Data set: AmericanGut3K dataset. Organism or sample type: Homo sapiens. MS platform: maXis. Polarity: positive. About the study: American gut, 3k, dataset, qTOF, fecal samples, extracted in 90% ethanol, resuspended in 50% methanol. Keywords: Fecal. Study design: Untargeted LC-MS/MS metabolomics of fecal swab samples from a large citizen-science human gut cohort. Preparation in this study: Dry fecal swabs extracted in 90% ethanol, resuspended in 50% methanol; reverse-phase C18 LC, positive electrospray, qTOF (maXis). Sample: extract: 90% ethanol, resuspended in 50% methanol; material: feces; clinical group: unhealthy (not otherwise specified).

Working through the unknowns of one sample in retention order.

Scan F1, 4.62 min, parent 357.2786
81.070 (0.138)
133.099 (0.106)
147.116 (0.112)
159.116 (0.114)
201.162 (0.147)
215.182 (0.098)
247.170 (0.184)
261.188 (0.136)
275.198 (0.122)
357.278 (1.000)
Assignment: The ion is C24H37O2+.

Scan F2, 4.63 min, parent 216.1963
149.053 (0.041)
152.999 (0.030)
156.153 (0.029)
156.178 (0.119)
174.186 (0.705) "C10H24NO+"
175.186 (0.069)
186.150 (0.035)
198.184 (0.134)
216.196 (1.000) "precursor"
Assignment: Likely formula C12H25NO2 ([M+H]+, ion C12H26NO2+). A better scan would help confirm this.
Candidates for C12H25NO2 [M+H]+, with the chance of each: CC(=O)NCCCCCCCCCCO (in silico) 13%; CCCCCCCCN(CCO)C(C)=O (in silico) 4%; not listed 83%

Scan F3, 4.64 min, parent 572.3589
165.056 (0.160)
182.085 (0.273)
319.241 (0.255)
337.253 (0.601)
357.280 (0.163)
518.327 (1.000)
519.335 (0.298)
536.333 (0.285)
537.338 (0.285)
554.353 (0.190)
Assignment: Tentatively Tyr-CA, CC(CCC(=O)NC(Cc1ccc(O)cc1)C(=O)O)C1CCC2C3C(O)CC4CC(O)CCC4(C)C3CC(O)C12C or a related isomer (C33H49NO7, [M+H]+).

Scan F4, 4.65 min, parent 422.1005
167.077 (0.090)
230.040 (0.092)
232.032 (0.076)
258.032 (0.361) "C14H9ClNO2+"
260.029 (0.201)
286.025 (1.000) "C15H9ClNO3+"
287.030 (0.188)
288.022 (0.241)
318.054 (0.253) "C16H13ClNO4+"
422.099 (0.853) "precursor"
Assignment: Likely O-Des[2-aminoethyl]-O-carboxymethyl dehydroamlodipine, CCOC(=O)c1c(COCC(=O)O)nc(C)c(C(=O)OC)c1-c1ccccc1Cl (C20H20ClNO7, [M+H]+). Likely class: Benzene and substituted derivatives.
Candidates for C20H20ClNO7 [M+H]+, with the chance of each: O-Des[2-aminoethyl]-O-carboxymethyl dehydroamlodipine, CCOC(=O)c1c(COCC(=O)O)nc(C)c(C(=O)OC)c1-c1ccccc1Cl 85%; not listed 15%

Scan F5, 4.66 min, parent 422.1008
230.037 (0.112) "C13H9ClNO+"
258.032 (0.345) "C14H9ClNO2+"
286.027 (0.965) "C15H9ClNO3+"
287.029 (0.153)
288.024 (0.222)
318.053 (0.193) "C16H13ClNO4+"
320.054 (0.081) "C12H15ClNO7+"
346.087 (0.082)
376.058 (0.083) "C18H15ClNO6+"
422.101 (1.000) "precursor"
Assignment: Likely O-Des[2-aminoethyl]-O-carboxymethyl dehydroamlodipine, CCOC(=O)c1c(COCC(=O)O)nc(C)c(C(=O)OC)c1-c1ccccc1Cl (C20H20ClNO7, [M+H]+).
Candidates for C20H20ClNO7 [M+H]+, with the chance of each: O-Des[2-aminoethyl]-O-carboxymethyl dehydroamlodipine, CCOC(=O)c1c(COCC(=O)O)nc(C)c(C(=O)OC)c1-c1ccccc1Cl 86%; not listed 14%

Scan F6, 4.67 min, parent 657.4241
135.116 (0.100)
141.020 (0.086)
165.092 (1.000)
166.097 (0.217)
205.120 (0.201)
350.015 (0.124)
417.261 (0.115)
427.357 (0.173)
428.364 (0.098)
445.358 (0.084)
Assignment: Unassigned.

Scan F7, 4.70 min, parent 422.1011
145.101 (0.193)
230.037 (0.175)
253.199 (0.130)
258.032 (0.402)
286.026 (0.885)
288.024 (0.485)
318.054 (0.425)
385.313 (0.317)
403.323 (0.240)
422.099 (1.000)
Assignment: Likely O-Des[2-aminoethyl]-O-carboxymethyl dehydroamlodipine, CCOC(=O)c1c(COCC(=O)O)nc(C)c(C(=O)OC)c1-c1ccccc1Cl (C20H20ClNO7, [M+H]+).

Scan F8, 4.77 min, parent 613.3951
365.323 (0.293)
383.330 (1.000) "C27H43O+"
384.334 (0.330)
399.326 (0.206) "C27H43O2+"
401.342 (0.748) "C27H45O2+"
402.348 (0.303)
417.337 (0.260) "C27H45O3+"
419.354 (0.534)
559.363 (0.197) "C33H51O7+"
577.377 (0.408)
Assignment: Likely formula C33H56O10 ([M+H]+, ion C33H57O10+). Likely class: Steroids and steroid derivatives.

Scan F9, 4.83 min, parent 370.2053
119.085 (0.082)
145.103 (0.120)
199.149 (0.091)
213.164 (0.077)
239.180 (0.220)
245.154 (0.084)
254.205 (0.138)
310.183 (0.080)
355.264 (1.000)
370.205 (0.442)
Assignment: The ion is C19H32NO4S+. A better scan would help confirm this. Much of the strong signal is not assigned to this ion.

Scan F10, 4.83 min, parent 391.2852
93.069 (0.044) "C7H9+"
145.103 (0.065)
159.117 (0.057) "C12H15+"
161.133 (0.079) "C12H17+"
213.163 (0.095) "C16H21+"
337.254 (0.063)
355.264 (1.000) "C24H35O2+"
356.264 (0.145)
373.274 (0.140) "C24H37O3+"
391.282 (0.053) "precursor"
Assignment: Likely cholic acid, CC(CCC(=O)O)C1CCC2C3C(O)CC4CC(O)CCC4(C)C3CC(O)C12C or a close isomer (C24H40O5, [M+H-H2O]+). Likely class: Steroids and steroid derivatives.
Candidates, with the chance of each: cholic acid, CC(CCC(=O)O)C1CCC2C3C(O)CC4CC(O)CCC4(C)C3CC(O)C12C as [M+H-H2O]+ 35%; CC(CCC(=O)O)C1CCC2C3CCC4CC(O)CCC4(C)C34OC4CC12C as [M+H]+ 4%; 3beta-Hydroxy-11-oxo-5beta-cholan-24-oic Acid, CC(CCC(=O)O)C1CCC2C3CCC4CC(O)CCC4(C)C3C(=O)CC12C as [M+H]+ 4%; CC(CCC(=O)O)C1CCC2C3C(O)CC4CC(O)CCC4(C)C3C(O)CC12C as [M+H-H2O]+ 4%; 3alpha,12alpha,15alpha-Trihydroxy-5beta-cholan-24-oic Acid, CC(CCC(=O)O)C1CC(O)C2C3CCC4CC(O)CCC4(C)C3CC(O)C12C as [M+H-H2O]+ 4%; not listed 49%

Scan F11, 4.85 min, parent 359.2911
115.086 (1.000) "C5H11N2O+"
116.073 (0.277)
133.098 (0.303) "C5H13N2O2+"
147.119 (0.175)
161.129 (0.266) "C7H17N2O2+"
324.251 (0.124)
341.287 (0.187)
342.276 (0.177)
357.274 (0.231)
359.290 (0.527) "precursor"
Assignment: Likely formula C19H38N2O4 ([M+H]+, ion C19H39N2O4+).
Candidates for C19H38N2O4 [M+H]+, with the chance of each: CCCCCCCCCCC(O)CC(=O)NC(CCCCN)C(=O)O (in silico) 5%; CCCCCCCCCCCC(O)CC(=O)NCCCC(N)C(=O)O (in silico) 4%; CCCCCCCCCCCC(O)CC(=O)NC(CO)CCC(N)=O 4%; not listed 87%

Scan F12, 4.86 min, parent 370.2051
91.053 (0.042) "C7H7+"
105.069 (0.042) "C8H9+"
122.027 (0.112) "C3H8NO2S+"
132.011 (0.234) "C4H6NO2S+"
189.166 (0.065)
264.178 (0.080) "C16H26NS+"
310.182 (0.171) "C17H28NO2S+"
324.200 (0.073)
355.263 (0.163)
370.203 (1.000) "precursor"
Assignment: Ion formula probably C19H32NO4S+.

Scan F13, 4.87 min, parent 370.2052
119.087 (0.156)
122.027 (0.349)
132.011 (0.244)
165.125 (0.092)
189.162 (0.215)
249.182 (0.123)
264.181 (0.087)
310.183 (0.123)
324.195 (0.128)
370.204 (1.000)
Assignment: Ion formula probably C19H32NO4S+. A better scan would help confirm this.

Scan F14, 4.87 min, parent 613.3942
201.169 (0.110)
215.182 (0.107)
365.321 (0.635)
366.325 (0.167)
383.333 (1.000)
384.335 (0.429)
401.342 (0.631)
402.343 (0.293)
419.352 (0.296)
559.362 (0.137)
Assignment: The ion is C33H57O10+. A better scan would help confirm this.

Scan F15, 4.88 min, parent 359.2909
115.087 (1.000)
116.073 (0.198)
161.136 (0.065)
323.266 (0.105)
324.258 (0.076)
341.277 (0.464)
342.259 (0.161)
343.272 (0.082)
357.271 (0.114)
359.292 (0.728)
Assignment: Likely formula C19H38N2O4 ([M+H]+, ion C19H39N2O4+).

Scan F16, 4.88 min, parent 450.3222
147.114 (0.061)
159.118 (0.066)
201.164 (0.080) "C15H21+"
215.175 (0.097)
321.261 (0.071)
339.267 (0.254) "C24H35O+"
413.304 (0.095)
414.301 (1.000) "C26H40NO3+"
415.303 (0.210)
432.313 (0.281)
Assignment: Likely formula C26H43NO5 ([M+H]+, ion C26H44NO5+). Likely class: Steroids and steroid derivatives. A better scan would help confirm this.
Candidates for C26H43NO5 [M+H]+, with the chance of each: glycodeoxycholic acid, CC(CCC(=O)NCC(=O)O)C1CCC2C3CCC4CC(O)CCC4(C)C3CC(O)C12C 30%; Glycohyodeoxycholic acid, CC(CCC(=O)NCC(=O)O)C1CCC2C3CC(O)C4CC(O)CCC4(C)C3CCC12C 5%; not listed 65%

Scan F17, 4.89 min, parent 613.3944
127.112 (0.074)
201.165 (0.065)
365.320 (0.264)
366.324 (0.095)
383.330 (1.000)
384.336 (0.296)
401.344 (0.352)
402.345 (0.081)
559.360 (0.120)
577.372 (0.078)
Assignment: The ion is C33H57O10+. A better scan would help confirm this.

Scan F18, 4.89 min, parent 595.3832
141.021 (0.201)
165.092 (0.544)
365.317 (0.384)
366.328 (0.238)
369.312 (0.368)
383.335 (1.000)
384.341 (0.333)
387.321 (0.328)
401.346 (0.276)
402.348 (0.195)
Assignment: Ion formula probably C33H55O9+. This ion alone may not settle the call.

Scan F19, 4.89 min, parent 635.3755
159.117 (0.059) "C12H15+"
199.020 (0.075)
204.086 (0.086)
231.166 (0.075)
383.339 (0.071)
441.348 (0.063)
458.331 (0.066)
459.347 (0.818) "C29H47O4+"
460.346 (0.267)
635.377 (1.000) "precursor"
Assignment: Likely formula C33H56O10 ([M+Na]+, ion C33H56NaO10+). This ion alone may not settle the call.

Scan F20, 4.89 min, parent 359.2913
109.101 (0.122) "C8H13+"
115.086 (0.958) "C5H11N2O+"
116.071 (0.133) "C5H10NO2+"
116.091 (0.116)
235.103 (0.091)
323.278 (0.167)
341.276 (0.293)
342.280 (0.093)
357.276 (0.106)
359.291 (1.000) "precursor"
Assignment: Likely formula C19H38N2O4 ([M+H]+, ion C19H39N2O4+). A better scan would help confirm this.

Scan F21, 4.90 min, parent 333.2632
97.099 (0.088)
113.098 (0.114)
127.111 (0.273) "C8H15O+"
135.118 (0.143)
151.150 (0.098)
187.130 (0.133)
201.148 (0.192) "C11H21O3+"
279.232 (1.000) "C18H31O2+"
280.233 (0.211)
297.247 (0.268)
Assignment: The ion is C18H37O5+. A better scan would help confirm this.
Candidates for C18H36O5 [M+H]+, with the chance of each: Isophloionolic acid, O=C(O)CCCCCCCC(O)C(O)CCCCCCCCO 11%; 9,10,13-trihydroxystearic acid, CCCCCC(O)CCC(O)C(O)CCCCCCCC(=O)O 5%; 9,10,12-trihydroxyoctadecanoic acid, CCCCCCC(O)CC(O)C(O)CCCCCCCC(=O)O 3%; not listed 81%

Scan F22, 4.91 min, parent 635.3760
165.089 (0.105) "C8H14NaO2+"
168.070 (0.076)
186.069 (0.083)
199.025 (0.119) "C8H7O6+"
204.088 (0.349)
441.329 (0.097)
459.343 (0.710) "C27H48NaO4+"
460.354 (0.171)
481.227 (0.071)
635.376 (1.000) "precursor"
Assignment: Ion formula probably C33H56NaO10+. A better scan would help confirm this.

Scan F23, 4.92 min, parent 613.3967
201.162 (0.090)
215.177 (0.082)
365.319 (0.287)
383.331 (1.000) "C27H43O+"
384.332 (0.306)
401.343 (0.772) "C27H45O2+"
402.344 (0.117)
419.356 (0.156)
559.360 (0.156)
577.374 (0.208) "C33H53O8+"
Assignment: The ion is C33H57O10+. Likely class: Steroids and steroid derivatives. A better scan would help confirm this.

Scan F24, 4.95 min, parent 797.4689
141.018 (0.327) "C6H5O4+"
163.061 (0.212)
383.331 (0.183) "C27H43O+"
423.363 (1.000) "C30H47O+"
424.365 (0.286)
441.372 (0.872) "C30H49O2+"
442.375 (0.295)
599.391 (0.279)
635.420 (0.191)
797.467 (0.881) "precursor"
Assignment: Tentatively Soyasaponin III, CC1(C)CC(O)C2(C)CCC3(C)C(=CCC4C5(C)CCC(OC6OC(C(=O)O)C(O)C(O)C6OC6OC(CO)C(O)C(O)C6O)C(C)(CO)C5CCC43C)C2C1 or a related isomer (C42H68O14, [M+H]+). Likely class: Prenol lipids.
Candidates for C42H68O14 [M+H]+, with the chance of each: Soyasaponin III, CC1(C)CC(O)C2(C)CCC3(C)C(=CCC4C5(C)CCC(OC6OC(C(=O)O)C(O)C(O)C6OC6OC(CO)C(O)C(O)C6O)C(C)(CO)C5CCC43C)C2C1 66%; CC1(C)CC2C3=CCC4C5(C)CCC(OC6OC(C(=O)O)C(O)C(O)C6OC6OC(CO)C(O)C(O)C6O)C(C)(CO)C5CCC4(C)C3(C)CCC2(C)CC1O 7%; not listed 27%

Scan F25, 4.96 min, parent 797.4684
141.019 (0.379) "C6H5O4+"
163.061 (0.166) "C6H11O5+"
163.149 (0.158) "C12H19+"
203.181 (0.291)
423.361 (0.770) "C30H47O+"
424.366 (0.186)
441.372 (1.000) "C30H49O2+"
442.381 (0.230) "C30H50O2+•"
635.416 (0.151) "C36H59O9+"
797.472 (0.774) "precursor"
Assignment: Tentatively Soyasaponin III, CC1(C)CC(O)C2(C)CCC3(C)C(=CCC4C5(C)CCC(OC6OC(C(=O)O)C(O)C(O)C6OC6OC(CO)C(O)C(O)C6O)C(C)(CO)C5CCC43C)C2C1 or a related isomer (C42H68O14, [M+H]+). Likely class: Prenol lipids.
Candidates for C42H68O14 [M+H]+, with the chance of each: Soyasaponin III, CC1(C)CC(O)C2(C)CCC3(C)C(=CCC4C5(C)CCC(OC6OC(C(=O)O)C(O)C(O)C6OC6OC(CO)C(O)C(O)C6O)C(C)(CO)C5CCC43C)C2C1 66%; CC1(C)CC2C3=CCC4C5(C)CCC(OC6OC(C(=O)O)C(O)C(O)C6OC6OC(CO)C(O)C(O)C6O)C(C)(CO)C5CCC4(C)C3(C)CCC2(C)CC1O 7%; not listed 27%

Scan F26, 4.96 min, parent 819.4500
165.092 (0.416) "C10H13O2+"
181.013 (0.068) "C8H5O5+"
269.065 (0.061) "C12H13O7+"
281.066 (0.105) "C13H13O7+"
318.156 (0.056)
361.073 (0.317) "C12H18NaO11+"
445.372 (0.130)
517.263 (0.050)
817.446 (0.047)
819.452 (1.000)
Assignment: Likely formula C42H68O14 ([M+Na]+, ion C42H68NaO14+).
Candidates for C42H68O14 [M+Na]+, with the chance of each: Soyasaponin III, CC1(C)CC(O)C2(C)CCC3(C)C(=CCC4C5(C)CCC(OC6OC(C(=O)O)C(O)C(O)C6OC6OC(CO)C(O)C(O)C6O)C(C)(CO)C5CCC43C)C2C1 31%; CC1(C)CC2C3=CCC4C5(C)CCC(OC6OC(C(=O)O)C(O)C(O)C6OC6OC(CO)C(O)C(O)C6O)C(C)(CO)C5CCC4(C)C3(C)CCC2(C)CC1O 3%; not listed 66%

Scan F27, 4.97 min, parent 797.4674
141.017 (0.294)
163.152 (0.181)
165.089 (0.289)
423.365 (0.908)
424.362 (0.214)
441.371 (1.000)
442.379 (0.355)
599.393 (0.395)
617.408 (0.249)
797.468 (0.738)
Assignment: The ion is C42H69O14+. A better scan would help confirm this.

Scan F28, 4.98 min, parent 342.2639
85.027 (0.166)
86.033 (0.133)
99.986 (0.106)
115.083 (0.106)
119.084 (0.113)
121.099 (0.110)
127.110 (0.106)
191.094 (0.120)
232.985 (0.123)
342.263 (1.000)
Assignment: Ion formula probably C19H36NO4+. A better scan would help confirm this.

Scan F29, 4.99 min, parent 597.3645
199.151 (0.197)
365.320 (0.130) "C27H41+"
367.297 (1.000) "C24H37N3+•"
368.303 (0.282)
383.333 (0.428)
384.341 (0.211)
385.306 (0.673) "C21H41N2O4+"
386.315 (0.211) "C24H40N3O+"
403.286 (0.166) "C26H35N4+"
539.270 (0.128)
Assignment: Likely formula C33H48N4O6 ([M+H]+, ion C33H49N4O6+). Likely class: Tetrapyrroles and derivatives. A better scan would help confirm this.
Candidates for C33H48N4O6 [M+H]+, with the chance of each: Stercobilinogen, CCC1C(=O)NC(Cc2[nH]c(Cc3[nH]c(CC4NC(=O)C(C)C4CC)c(C)c3CCC(=O)O)c(CCC(=O)O)c2C)C1C 44%; not listed 56%

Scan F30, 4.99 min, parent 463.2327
141.019 (0.243) "C6H5O4+"
163.115 (0.154)
191.106 (0.634) "C12H15O2+"
205.126 (0.406)
217.124 (0.346)
231.145 (0.174)
245.149 (0.130)
287.200 (1.000) "C19H27O2+"
288.206 (0.366)
463.228 (0.257) "precursor"
Assignment: The ion is C25H35O8+. A better scan would help confirm this.

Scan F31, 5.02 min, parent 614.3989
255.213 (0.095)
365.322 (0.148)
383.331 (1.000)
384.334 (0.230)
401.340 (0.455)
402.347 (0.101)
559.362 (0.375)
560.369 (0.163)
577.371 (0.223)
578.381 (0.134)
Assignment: Ion formula probably C33H57O10+. What was isolated is the M+1 isotope of that ion.

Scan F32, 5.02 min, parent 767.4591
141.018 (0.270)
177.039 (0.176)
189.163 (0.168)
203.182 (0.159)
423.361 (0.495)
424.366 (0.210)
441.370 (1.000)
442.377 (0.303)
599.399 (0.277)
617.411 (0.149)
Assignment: The ion is C41H67O13+. A better scan would help confirm this.

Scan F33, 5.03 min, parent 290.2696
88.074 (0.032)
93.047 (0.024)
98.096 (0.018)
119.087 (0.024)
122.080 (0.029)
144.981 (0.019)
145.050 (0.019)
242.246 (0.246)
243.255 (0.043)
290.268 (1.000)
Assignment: The ion is C16H36NO3+. A better scan would help confirm this.

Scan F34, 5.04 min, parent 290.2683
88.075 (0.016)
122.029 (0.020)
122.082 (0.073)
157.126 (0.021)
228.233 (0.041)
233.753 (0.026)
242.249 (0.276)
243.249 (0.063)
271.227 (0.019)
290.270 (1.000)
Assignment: The ion is C16H36NO3+. A better scan would help confirm this.
